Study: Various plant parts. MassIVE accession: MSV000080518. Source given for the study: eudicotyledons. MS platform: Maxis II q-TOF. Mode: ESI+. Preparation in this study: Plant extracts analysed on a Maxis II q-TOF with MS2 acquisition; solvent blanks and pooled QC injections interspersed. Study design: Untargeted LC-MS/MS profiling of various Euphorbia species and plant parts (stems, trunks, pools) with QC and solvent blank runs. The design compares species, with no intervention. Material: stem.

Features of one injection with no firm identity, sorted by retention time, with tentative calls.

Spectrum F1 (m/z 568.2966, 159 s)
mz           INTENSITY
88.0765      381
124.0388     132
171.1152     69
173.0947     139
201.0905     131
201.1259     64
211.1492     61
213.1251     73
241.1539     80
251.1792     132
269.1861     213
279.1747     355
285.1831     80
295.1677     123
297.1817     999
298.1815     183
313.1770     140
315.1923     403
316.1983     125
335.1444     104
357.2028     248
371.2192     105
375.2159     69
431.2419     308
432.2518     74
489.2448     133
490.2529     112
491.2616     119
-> Mass differences fit C6H6 to 490.2529. Small ions: 88.0765 C4H10NO+. Formula: undetermined. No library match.

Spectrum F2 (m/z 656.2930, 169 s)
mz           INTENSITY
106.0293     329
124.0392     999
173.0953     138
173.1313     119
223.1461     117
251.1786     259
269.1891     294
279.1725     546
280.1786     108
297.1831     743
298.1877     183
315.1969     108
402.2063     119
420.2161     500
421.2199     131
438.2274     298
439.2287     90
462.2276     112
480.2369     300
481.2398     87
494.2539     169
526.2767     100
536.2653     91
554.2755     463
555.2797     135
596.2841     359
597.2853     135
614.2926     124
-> Tentative formulas, best first: C31H46NO14+ (100% of fragment height). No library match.

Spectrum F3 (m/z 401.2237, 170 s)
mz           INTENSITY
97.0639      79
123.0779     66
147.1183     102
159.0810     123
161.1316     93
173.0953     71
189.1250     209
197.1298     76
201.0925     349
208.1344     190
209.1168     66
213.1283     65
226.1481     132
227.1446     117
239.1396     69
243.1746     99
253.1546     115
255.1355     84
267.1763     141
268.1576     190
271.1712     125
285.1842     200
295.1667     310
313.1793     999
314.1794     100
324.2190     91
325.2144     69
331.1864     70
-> Tentative formulas, best first: C26H29N2O2+ (96% of fragment height). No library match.

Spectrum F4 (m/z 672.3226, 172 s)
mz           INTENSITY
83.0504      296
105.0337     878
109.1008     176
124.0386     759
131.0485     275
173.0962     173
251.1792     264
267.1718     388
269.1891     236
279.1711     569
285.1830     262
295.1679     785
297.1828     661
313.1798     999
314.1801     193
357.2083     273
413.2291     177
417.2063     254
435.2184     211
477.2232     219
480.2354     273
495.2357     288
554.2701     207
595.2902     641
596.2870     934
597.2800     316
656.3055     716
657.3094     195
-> Tentative formulas, best first: C32H50NO14+ (100% of fragment height). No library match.

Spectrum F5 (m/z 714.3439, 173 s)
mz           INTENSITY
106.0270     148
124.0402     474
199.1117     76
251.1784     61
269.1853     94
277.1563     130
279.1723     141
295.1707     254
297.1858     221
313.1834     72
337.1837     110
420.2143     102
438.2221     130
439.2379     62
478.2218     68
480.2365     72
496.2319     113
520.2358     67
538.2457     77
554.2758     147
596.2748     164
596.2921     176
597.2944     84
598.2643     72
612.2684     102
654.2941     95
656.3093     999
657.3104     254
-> Formula: undetermined. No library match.

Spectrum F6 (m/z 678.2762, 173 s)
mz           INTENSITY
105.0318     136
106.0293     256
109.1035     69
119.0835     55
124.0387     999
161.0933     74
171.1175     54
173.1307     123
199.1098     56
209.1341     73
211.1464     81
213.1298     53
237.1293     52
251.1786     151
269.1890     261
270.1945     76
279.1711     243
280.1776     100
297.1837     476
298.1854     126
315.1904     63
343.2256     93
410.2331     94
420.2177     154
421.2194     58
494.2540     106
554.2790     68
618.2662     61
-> Tentative formulas, best first: C33H44NO14+ (93% of fragment height). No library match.

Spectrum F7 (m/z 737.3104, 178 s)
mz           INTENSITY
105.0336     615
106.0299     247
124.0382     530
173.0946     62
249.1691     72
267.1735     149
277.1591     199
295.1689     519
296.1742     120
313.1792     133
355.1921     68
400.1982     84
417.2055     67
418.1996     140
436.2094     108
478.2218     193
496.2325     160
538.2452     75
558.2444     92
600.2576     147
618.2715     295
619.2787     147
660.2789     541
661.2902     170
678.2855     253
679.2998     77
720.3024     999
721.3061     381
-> Best ion formula, uncertain: C38H50NaO13+. Another ion of the same compound would help confirm this. (p = 0.67).
Peaks: 679.2998 C36H48NaO11+ (C2H2O2 lost); 619.2787 C32H43O12+ (C6H7NaO lost); 277.1591 C20H21O+; 249.1691 C12H25O5+; 105.0336 C7H5O+

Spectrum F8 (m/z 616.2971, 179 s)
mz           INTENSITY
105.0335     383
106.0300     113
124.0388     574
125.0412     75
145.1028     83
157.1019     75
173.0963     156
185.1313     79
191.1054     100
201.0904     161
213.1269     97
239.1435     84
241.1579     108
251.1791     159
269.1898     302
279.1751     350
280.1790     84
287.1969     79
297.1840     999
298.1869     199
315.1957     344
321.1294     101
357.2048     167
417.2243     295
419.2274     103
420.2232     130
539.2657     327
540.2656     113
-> Tentative formulas, best first: C29H46NO13+ (100% of fragment height). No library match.

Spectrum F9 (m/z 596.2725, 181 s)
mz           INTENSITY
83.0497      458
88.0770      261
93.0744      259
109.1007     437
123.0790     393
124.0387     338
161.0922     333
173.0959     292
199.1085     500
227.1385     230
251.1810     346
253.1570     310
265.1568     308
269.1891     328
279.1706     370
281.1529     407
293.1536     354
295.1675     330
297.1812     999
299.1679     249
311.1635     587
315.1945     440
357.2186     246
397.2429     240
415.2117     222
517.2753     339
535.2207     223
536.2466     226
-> Mass differences fit C2H4O2 to 536.2466. Small ions: 88.0770 C4H10NO+. Formula: undetermined. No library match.

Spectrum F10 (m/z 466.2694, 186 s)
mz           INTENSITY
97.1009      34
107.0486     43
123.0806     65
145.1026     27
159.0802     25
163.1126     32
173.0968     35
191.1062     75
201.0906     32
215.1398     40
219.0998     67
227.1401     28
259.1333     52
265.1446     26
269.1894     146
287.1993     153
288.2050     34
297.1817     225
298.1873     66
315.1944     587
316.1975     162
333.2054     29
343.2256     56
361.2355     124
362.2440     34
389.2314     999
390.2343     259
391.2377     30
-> Tentative formulas, best first: C27H36N3O4+ (100% of fragment height). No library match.

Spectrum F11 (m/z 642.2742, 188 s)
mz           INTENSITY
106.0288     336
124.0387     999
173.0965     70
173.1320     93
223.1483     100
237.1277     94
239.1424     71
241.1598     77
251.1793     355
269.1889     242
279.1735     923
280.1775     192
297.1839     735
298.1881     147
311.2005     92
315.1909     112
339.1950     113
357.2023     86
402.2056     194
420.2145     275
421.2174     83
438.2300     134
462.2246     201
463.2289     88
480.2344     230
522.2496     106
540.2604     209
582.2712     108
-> Tentative formulas, best first: C30H44NO14+ (97% of fragment height). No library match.

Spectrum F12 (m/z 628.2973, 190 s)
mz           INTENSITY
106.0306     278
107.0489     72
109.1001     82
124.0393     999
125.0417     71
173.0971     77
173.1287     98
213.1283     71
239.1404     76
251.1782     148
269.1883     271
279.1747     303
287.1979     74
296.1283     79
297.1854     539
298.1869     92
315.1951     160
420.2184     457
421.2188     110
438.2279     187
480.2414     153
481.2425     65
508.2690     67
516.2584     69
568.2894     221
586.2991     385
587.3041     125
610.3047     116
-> Best ion formula, uncertain: C30H46NO13+. A better scan would help confirm this. (p = 0.65).
Peaks: 508.2690 C23H42NO11+ (C7H4O2 lost); 438.2279 C19H36NO10+ (C11H10O3 lost); 420.2184 C19H34NO9+; 315.1951 C20H27O3+; 297.1854 C20H25O2+; 296.1283 C18H18NO3+; 287.1979 C19H27O2+; 279.1747 C20H23O+; 269.1883 C19H25O+; 251.1782 C19H23+; 239.1404 C17H19O+; 213.1283 C15H17O+; 173.0971 C12H13O+; 109.1001 C8H13+; 107.0489 C7H7O+

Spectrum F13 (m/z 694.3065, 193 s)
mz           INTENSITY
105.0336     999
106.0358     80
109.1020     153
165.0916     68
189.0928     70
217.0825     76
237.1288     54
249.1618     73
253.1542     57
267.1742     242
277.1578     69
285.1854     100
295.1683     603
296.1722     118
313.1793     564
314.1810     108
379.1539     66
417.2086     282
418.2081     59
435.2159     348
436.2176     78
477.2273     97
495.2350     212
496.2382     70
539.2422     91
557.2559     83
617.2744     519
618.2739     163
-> Small ions: 109.1020 C8H13+. Tentative formulas, best first: C34H48NO14+ (94% of fragment height). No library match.

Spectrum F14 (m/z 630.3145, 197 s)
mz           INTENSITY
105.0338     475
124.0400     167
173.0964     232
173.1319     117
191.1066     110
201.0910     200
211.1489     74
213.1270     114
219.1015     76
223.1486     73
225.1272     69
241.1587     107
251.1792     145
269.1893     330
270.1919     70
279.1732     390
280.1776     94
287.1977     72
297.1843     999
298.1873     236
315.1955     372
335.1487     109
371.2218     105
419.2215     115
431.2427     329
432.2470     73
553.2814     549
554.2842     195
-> Tentative formulas, best first: C30H48NO13+ (100% of fragment height). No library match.

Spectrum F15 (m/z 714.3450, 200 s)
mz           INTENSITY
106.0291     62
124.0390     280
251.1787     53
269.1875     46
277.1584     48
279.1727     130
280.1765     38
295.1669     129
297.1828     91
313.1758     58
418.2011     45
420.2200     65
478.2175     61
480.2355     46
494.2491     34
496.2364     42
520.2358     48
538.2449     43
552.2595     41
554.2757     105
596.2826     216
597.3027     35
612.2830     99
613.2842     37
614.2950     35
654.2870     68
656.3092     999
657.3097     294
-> Tentative formulas, best first: C45H48NO7+ (100% of fragment height); C38H52NO12+ (100% of fragment height). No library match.

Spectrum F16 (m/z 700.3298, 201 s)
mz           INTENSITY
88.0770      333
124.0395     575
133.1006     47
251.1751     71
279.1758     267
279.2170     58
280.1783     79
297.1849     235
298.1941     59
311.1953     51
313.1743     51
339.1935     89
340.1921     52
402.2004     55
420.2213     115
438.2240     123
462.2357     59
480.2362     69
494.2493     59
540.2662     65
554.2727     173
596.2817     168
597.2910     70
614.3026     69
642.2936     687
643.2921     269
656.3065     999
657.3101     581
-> Mass differences fit C6H10O4 to 554.2727. Small ions: 88.0770 C4H10NO+. Tentative formulas, best first: C37H50NO12+ (100% of fragment height). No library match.

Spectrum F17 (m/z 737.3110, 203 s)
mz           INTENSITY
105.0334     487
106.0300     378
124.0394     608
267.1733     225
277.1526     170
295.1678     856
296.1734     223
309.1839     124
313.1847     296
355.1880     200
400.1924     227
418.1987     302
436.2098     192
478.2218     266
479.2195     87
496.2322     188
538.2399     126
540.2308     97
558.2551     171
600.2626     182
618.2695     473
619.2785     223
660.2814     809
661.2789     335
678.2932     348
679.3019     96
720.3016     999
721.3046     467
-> C38H50NaO13+; most likely C38H50O13 as [M+Na]+. No structure assigned. Another ion of the same compound would help confirm this. (p = 0.73).
Peaks: 313.1847 C13H29O8+; 277.1526 C18H22NaO+; 105.0334 C7H5O+

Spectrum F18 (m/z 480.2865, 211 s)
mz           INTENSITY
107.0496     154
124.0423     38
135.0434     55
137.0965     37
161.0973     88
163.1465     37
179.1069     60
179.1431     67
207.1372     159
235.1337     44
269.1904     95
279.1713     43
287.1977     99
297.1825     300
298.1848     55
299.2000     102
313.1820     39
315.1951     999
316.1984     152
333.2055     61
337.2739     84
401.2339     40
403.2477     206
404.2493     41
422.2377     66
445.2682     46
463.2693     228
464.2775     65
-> Tentative formulas, best first: C28H38N3O4+ (86% of fragment height). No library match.

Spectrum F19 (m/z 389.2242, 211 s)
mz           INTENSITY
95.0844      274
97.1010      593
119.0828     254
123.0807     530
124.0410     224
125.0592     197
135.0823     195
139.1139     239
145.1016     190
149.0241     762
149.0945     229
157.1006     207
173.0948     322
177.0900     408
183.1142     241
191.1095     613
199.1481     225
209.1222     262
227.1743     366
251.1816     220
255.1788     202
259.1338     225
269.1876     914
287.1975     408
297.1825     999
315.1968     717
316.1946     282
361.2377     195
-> Mass differences fit C6H10O5 to 227.1743. Small ions: 97.1010 C7H13+. Formula: undetermined. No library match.
